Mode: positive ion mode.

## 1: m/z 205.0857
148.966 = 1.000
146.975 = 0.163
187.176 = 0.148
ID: Ion formula probably C12H13O3+. This scan alone may not settle the call. Much of the strong signal is not assigned to this ion. Eluted at 1945 s.

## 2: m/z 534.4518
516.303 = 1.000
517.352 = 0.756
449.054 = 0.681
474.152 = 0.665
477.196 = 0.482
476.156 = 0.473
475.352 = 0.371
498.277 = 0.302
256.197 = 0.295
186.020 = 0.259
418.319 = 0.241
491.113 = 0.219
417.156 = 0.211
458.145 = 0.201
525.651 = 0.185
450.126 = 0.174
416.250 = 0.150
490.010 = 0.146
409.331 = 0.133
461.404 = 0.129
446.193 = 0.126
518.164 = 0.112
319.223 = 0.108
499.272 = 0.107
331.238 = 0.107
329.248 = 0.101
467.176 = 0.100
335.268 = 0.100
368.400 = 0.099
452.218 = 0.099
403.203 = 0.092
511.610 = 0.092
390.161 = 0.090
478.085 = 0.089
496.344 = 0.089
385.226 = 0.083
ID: Ion formula probably C33H60NO4+. This scan alone may not settle the call. Much of the strong signal is not assigned to this ion. Eluted at 1950 s.

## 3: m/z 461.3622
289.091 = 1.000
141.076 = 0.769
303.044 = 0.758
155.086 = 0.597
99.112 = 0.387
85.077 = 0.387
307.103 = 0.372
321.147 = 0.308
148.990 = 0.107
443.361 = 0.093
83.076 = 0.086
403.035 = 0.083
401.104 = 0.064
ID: Ion formula probably C29H49O4+. This scan alone may not settle the call. Much of the strong signal is not assigned to this ion. Eluted at 1963 s.

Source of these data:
Sample origin: Homo sapiens
Instrument: LTQ Velos ETD
Study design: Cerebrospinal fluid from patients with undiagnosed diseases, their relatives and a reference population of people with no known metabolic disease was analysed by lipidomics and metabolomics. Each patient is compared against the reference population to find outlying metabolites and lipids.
Material: cerebrospinal fluid
Clinical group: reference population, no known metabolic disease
Method: LC-MS/MS lipidomics, positive mode
Study: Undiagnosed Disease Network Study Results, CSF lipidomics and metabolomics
